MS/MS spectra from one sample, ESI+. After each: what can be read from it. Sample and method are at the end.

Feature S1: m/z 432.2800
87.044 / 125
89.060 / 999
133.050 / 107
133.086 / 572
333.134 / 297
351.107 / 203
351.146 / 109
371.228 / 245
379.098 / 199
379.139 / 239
[M+NH4]+ of C18H38O10, probably Nonaethylene glycol, OCCOCCOCCOCCOCCOCCOCCOCCOCCO. This scan alone may not settle the call. Estimated probability 0.70. Retention 3.5 min.
Annotated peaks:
371.228 C16H35O9+ (piece *OCCOCCOCCOCCOCCOCCOCCOCCO)
133.050 C5H9O4+
89.060 C4H9O2+ (piece *CCOCCO)
87.044 C4H7O2+
Structure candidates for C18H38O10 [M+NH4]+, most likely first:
Nonaethylene glycol, OCCOCCOCCOCCOCCOCCOCCOCCOCCO, p=70%
not listed, p=30%

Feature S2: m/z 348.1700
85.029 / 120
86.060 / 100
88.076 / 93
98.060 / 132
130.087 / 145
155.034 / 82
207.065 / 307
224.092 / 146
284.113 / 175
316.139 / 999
Likely calcium adduct ion: CaC14H30NO6+. Estimated probability 0.50. Retention 3.6 min.

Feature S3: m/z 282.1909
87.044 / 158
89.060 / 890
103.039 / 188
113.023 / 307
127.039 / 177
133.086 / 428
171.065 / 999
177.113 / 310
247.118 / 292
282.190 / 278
Likely formula C12H24O6 ([M+NH4]+, ion C12H28NO6+). Estimated probability 0.78. Retention 3.6 min.
Annotated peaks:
282.190 precursor
177.113 C8H17O4+
127.039 C6H7O3+
113.023 C5H5O3+
103.039 C4H7O3+
89.060 C4H9O2+
87.044 C4H7O2+
Structure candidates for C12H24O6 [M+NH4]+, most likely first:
18-Crown-6, C1COCCOCCOCCOCCOCCO1, p=13%
not listed, p=87%

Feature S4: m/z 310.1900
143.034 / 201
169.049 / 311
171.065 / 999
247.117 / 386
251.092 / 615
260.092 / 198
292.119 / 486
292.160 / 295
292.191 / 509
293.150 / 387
Unassigned. Retention 3.5 min.

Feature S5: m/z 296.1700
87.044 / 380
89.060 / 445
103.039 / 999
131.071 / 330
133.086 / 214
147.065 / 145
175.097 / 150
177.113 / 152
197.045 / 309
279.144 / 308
Tentatively 1,4,7,10,13,16-hexaoxacyclooctadecan-2-one, O=C1COCCOCCOCCOCCOCCO1 (C12H22O7, [M+NH4]+). Estimated probability 0.65. Retention 3.6 min.
Annotated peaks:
279.144 C12H23O7+ (loss of NH3)
177.113 C8H17O4+
175.097 C8H15O4+
147.065 C6H11O4+
131.071 C6H11O3+
103.039 C4H7O3+
89.060 C4H9O2+
87.044 C4H7O2+
Structure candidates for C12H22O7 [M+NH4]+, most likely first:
1,4,7,10,13,16-hexaoxacyclooctadecan-2-one, O=C1COCCOCCOCCOCCOCCO1, p=65%
not listed, p=35%

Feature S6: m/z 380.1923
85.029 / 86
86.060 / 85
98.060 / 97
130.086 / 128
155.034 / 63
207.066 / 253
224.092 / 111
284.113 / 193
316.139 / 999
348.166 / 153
Likely formula C16H29NO9 ([M+H]+, ion C16H30NO9+). Estimated probability 0.87. Retention 3.6 min.
Annotated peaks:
348.166 C15H26NO8+ (loss of CH4O)
316.139 C14H22NO7+ (loss of C2H8O2)
284.113 C13H18NO6+ (loss of C3H12O3)
207.066 C11H11O4+
155.034 C7H7O4+
130.086 C6H12NO2+
98.060 C5H8NO+
86.060 C4H8NO+
85.029 C4H5O2+

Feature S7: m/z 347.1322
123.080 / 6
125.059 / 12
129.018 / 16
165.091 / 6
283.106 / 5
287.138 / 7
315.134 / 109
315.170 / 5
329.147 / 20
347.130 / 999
Ion formula probably C13H24NaO9+. This ion alone may not settle the call. Retention 3.5 min.

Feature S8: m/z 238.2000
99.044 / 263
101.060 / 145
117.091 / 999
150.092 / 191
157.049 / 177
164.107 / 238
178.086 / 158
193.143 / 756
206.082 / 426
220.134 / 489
No confident match or formula. Retention 3.5 min.

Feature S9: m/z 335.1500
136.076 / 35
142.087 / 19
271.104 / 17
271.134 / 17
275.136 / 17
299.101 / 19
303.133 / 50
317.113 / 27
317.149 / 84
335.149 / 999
Neutral losses: CH2O2 + H2O to 271.134. Fragments with one fitting formula: 142.087 C7H12NO2+, 136.076 C8H10NO+. Commonly read as 136.076 (tyrosine immonium), though other structures fit. Retention 3.6 min.

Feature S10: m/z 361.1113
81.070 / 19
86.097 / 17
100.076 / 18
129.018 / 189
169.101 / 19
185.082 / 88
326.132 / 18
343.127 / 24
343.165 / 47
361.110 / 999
Likely formula C13H22O10 ([M+Na]+, ion C13H22NaO10+). This ion alone may not settle the call. Estimated probability 0.76. Retention 3.5 min.
Annotated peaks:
361.110 precursor
185.082 C9H13O4+
129.018 C5H5O4+
81.070 C6H9+

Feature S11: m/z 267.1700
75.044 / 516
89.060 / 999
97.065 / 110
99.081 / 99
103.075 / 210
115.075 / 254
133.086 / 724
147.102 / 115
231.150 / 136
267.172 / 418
Ion formula probably C14H23N2O3+. Estimated probability 0.82. Retention 3.6 min.
Annotated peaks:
267.172 precursor
231.150 C14H19N2O+ (loss of 2 H2O)
147.102 C7H15O3+
115.075 C6H11O2+
103.075 C5H11O2+
99.081 C6H11O+
97.065 C6H9O+
75.044 C3H7O2+

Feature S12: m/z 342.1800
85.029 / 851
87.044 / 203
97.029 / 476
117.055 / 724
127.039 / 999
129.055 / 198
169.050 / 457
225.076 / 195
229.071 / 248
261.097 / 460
Fragments with one fitting formula: 129.055 C6H9O3+, 127.039 C6H7O3+, 117.055 C5H9O3+, 97.029 C5H5O2+, 87.044 C4H7O2+, 85.029 C4H5O2+. Retention 3.5 min.

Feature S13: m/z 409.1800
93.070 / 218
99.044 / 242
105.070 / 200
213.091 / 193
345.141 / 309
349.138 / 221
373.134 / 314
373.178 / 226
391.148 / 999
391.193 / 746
Fragments with one fitting formula: 105.070 C8H9+, 99.044 C5H7O2+, 93.070 C7H9+. Retention 3.6 min.

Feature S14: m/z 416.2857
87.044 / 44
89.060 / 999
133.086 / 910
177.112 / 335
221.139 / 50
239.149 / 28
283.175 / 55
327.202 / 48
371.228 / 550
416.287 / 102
Likely formula C18H38O9 ([M+NH4]+, ion C18H42NO9+). Estimated probability 0.84. Retention 3.6 min.
Annotated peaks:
416.287 precursor
371.228 C16H35O9+ (loss of C2H7N)
327.202 C14H31O8+ (loss of C4H11NO)
283.175 C12H27O7+
221.139 C10H21O5+
177.112 C8H17O4+
89.060 C4H9O2+
87.044 C4H7O2+
Structure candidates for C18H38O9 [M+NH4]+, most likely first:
3,6,9,12,15,18,21,24-octaoxahexacosan-1-ol, CCOCCOCCOCCOCCOCCOCCOCCOCCO, p=41%
not listed, p=59%

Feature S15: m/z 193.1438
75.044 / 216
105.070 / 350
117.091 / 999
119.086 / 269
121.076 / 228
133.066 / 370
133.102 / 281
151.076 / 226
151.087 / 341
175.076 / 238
Likely formula C9H20O4 ([M+H]+, ion C9H21O4+). Retention 3.5 min.

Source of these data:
Source given for the study: environmental samples
MS platform: Q Exactive
Study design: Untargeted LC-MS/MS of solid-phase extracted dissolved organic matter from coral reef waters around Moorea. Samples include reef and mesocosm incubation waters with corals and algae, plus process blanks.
Extract: solid-phase extraction (PPL)
Setting: coral reef, Moorea
Material: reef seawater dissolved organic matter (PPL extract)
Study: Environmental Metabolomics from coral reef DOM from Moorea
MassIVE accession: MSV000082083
